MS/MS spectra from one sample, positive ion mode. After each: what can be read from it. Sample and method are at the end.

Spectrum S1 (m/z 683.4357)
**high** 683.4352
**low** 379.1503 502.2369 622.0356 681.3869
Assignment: Ion formula probably C35H64NaO11+. Another ion of the same compound would help confirm this. It comes off at 457 s.

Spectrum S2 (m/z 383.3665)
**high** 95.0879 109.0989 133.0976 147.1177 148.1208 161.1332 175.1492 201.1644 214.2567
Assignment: The ion is C28H47+. Possibly formed in the source. It comes off at 567 s.

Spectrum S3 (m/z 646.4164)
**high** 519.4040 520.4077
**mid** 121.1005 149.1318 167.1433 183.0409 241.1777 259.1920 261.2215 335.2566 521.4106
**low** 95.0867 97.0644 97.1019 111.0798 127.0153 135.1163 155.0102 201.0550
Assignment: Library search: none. No formula scored well. By mass alone: 167.1433 C11H19O+, 149.1318 C11H17+, 121.1005 C9H13+. It comes off at 518 s.

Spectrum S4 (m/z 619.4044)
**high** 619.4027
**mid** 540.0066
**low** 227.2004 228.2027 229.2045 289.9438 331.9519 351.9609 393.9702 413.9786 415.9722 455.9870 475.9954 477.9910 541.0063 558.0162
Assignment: Ion formula probably C30H60NaO11+. It comes off at 450 s.

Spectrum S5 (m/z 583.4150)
**high** 283.2626 [C18H35O2+]
**mid** 145.1025 284.2683
**low** 119.0842 121.1009 133.1001 [C10H13+] 147.1174 157.0976 159.1158 173.1331 [C13H17+] 199.1479 203.1434 209.1318 221.1520 285.2693 583.4171 [C40H55O3+ (precursor)]
Assignment: The ion is C40H55O3+. A better scan would help confirm this. (p = 0.96). It comes off at 535 s.

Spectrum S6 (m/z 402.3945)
**high** 340.3580 [C22H46NO+ (loss of C2H6O2)] 402.3935 [C24H52NO3+ (precursor)]
**mid** 341.3609 384.3821 [C24H50NO2+ (loss of H2O)]
**low** 88.0767 102.0909 [C5H12NO+]
Assignment: [M+H]+ of C24H51NO3; a weak lead is 2-[2-(2-hydroxyethoxy)ethyl-octadecylamino]ethanol, CCCCCCCCCCCCCCCCCCN(CCO)CCOCCO or something close to it. A better scan would help confirm this. (p = 0.64). It comes off at 466 s.
Possible structures for C24H51NO3 [M+H]+ (probability): 2-[2-(2-hydroxyethoxy)ethyl-octadecylamino]ethanol, CCCCCCCCCCCCCCCCCCN(CCO)CCOCCO (64%) | not listed (36%)

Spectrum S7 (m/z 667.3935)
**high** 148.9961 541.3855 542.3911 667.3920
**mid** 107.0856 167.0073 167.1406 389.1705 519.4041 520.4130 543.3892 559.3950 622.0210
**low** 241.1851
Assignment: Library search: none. Candidate ion formulas, none certain: C36H56N2NaO8+, score 0.14. By mass alone: 107.0856 C8H11+. It comes off at 517 s.

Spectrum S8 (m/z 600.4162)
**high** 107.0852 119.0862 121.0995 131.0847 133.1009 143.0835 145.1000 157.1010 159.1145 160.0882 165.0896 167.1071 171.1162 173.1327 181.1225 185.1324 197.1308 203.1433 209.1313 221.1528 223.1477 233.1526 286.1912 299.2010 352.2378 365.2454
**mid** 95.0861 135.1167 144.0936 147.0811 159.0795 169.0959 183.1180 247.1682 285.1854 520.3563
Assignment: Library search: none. No formula scored well. By mass alone: 173.1327 C13H17+, 171.1162 C13H15+, 167.1071 C10H15O2+, 157.1010 C12H13+, 135.1167 C10H15+, 133.1009 C10H13+, 131.0847 C10H11+, 119.0862 C9H11+, 107.0852 C8H11+, 95.0861 C7H11+. It comes off at 516 s.

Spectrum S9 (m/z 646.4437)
**high** 184.1695 [C11H22NO+] 240.1952 [C14H26NO2+] 520.4370 [C32H58NO4+] 521.4376 646.4430 [C34H65NO8P+ (precursor)]
**mid** 185.1732 222.1869 241.1987 258.2054 [C14H28NO3+] 259.2115 522.4362
**low** 127.0132 183.0434 [C12H7O2+] 194.1914 202.1797 [C11H24NO2+] 337.2693 538.4456 [C32H60NO5+]
Assignment: A weak lead: PC 26:2, C34H64NO8P, [M+H]+. (p = 0.62). It comes off at 480 s.

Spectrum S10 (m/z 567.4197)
**high** 145.1013 [C11H13+] 165.0909 [C10H13O2+] 203.1422 [C14H19O+] 221.1531 [C14H21O2+] 567.4205 [C40H55O2+ (precursor)]
**mid** 105.0696 [C8H9+] 107.0858 [C8H11+] 109.1012 [C8H13+] 119.0855 [C9H11+] 121.1002 [C9H13+] 133.1002 [C10H13+] 135.1153 137.0945 147.0799 [C10H11O+] 147.1171 [C11H15+] 151.0736 157.1014 [C12H13+] 159.1176 [C12H15+] 161.1330 [C12H17+] 163.1120 [C11H15O+] 166.0939 171.1172 [C13H15+] 173.1314 [C13H17+] 175.1473 [C13H19+] 181.1214 [C11H17O2+] 185.1322 [C14H17+] 187.1490 197.1335 199.1485 [C15H19+] 209.1304 211.1479 [C16H19+] 222.1574 223.1463 237.1623 [C18H21+] 475.3570 [C33H47O2+ (loss of C7H8)] 487.3581 [C34H47O2+ (loss of C6H8)]
Assignment: Ion C40H55O2+, likely [M+H]+ of C40H54O2; structure open. Likely class: Prenol lipids. (p = 0.78). It comes off at 564 s.
Possible structures for C40H54O2 [M+H]+ (probability): Diatoxanthin, CC(C#CC1=C(C)CC(O)CC1(C)C)=CC=CC(C)=CC=CC=C(C)C=CC=C(C)C=CC1=C(C)CC(O)CC1(C)C (7%) | CC(C#CC1=C(C)CCCC1(C)C)=CC=CC(C)=CC=CC=C(C)C=CC=C(C)C=CC12OC(CC1(C)C)CC2(C)O (in silico) (3%) | not listed (90%)

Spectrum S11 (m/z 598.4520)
**high** 255.2316 [C16H31O2+]
**mid** 107.0856 [C8H11+] 121.1008 [C9H13+] 133.0847 139.1126 145.1008 [C11H13+] 157.0998 159.1176 [C12H15+] 165.0889 167.1068 [C10H15O2+] 171.1158 [C13H15+] 185.1331 [C14H17+] 221.1541 [C14H21O2+] 233.1577 238.1698 256.2331 299.2003 [C20H27O2+]
**low** 113.0988 147.1149 149.0968 [C10H13O+] 163.1157 173.1362 175.1504 181.1181 225.1292 249.1613
Assignment: Ion formula probably C30H64NO10+. (p = 0.55). It comes off at 494 s.

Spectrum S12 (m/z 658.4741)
**high** 227.2002 [C14H27O2+]
**mid** 133.0844 228.2031
**low** 658.4772 [C32H68NO12+ (precursor)]
Assignment: [M+NH4]+ of C32H64O12; probably CCCCCCCCCCCC(=O)OCCOCCOCCOCCOCCOCCOCCOCCOCCOCCO or a near isomer. Likely class: Fatty Acyls. (p = 0.75). It comes off at 450 s.
Possible structures for C32H64O12 [M+NH4]+ (probability): CCCCCCCCCCCC(=O)OCCOCCOCCOCCOCCOCCOCCOCCOCCOCCO (75%) | not listed (25%)

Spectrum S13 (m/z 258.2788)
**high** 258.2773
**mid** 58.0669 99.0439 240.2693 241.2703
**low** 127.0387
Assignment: The ion is C16H36NO+. It comes off at 408 s.

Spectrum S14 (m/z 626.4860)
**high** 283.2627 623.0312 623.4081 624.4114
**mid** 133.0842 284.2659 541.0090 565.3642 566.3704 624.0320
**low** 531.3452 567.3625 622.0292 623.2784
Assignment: [M+NH4]+ of C32H64O10; a weak lead is CCCCCCCCCCCCCCCC(=O)OCCOCCOCCOCCOCCOCCOCCOCCO or something close to it. Much of the strong signal is not assigned to this ion. It comes off at 534 s.

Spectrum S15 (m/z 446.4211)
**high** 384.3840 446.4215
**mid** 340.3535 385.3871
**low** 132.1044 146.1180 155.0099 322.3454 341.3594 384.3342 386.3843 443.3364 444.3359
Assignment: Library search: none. Candidate ion formulas, none certain: C26H56NO4+, score 0.20. By mass alone: 146.1180 C7H16NO2+. It comes off at 468 s.

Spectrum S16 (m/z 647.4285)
**high** 521.4203 [C32H57O5+] 522.4230
**mid** 95.0849 [C7H11+] 109.0998 149.1325 [C11H17+] 155.0088 167.1407 183.0409 [C5H12O5P+] 241.1808 [C14H25O3+] 263.2375 [C18H31O+] 337.2740 [C21H37O3+] 523.4282
**low** 83.0860 93.0702 121.0998 245.2260 259.1932 519.4048
Assignment: Ion C34H64O9P+, likely [M+H]+ of C34H63O9P; structure open. (p = 0.74). It comes off at 546 s.
Possible structures for C34H63O9P [M+H]+ (probability): CCCCCC=CCC=CCCCCCCCC(=O)OC(COC(=O)CCCCCCCCCCO)COP(=O)(O)OCC (in silico) (11%) | CCCCCC=CCC=CCCCCCCCC(=O)OCC(COP(=O)(O)OCC)OC(=O)CCCCCCCCCCO (in silico) (5%) | not listed (84%)

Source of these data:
Source given for the study: food metagenome
MS platform: maXis
Preparation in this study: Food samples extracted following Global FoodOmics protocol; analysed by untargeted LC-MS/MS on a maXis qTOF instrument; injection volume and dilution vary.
Run details: method: dilution 1x; material: Cut N Clean Greens Kale
Title: GFOP - subsets - Qemistree
Repository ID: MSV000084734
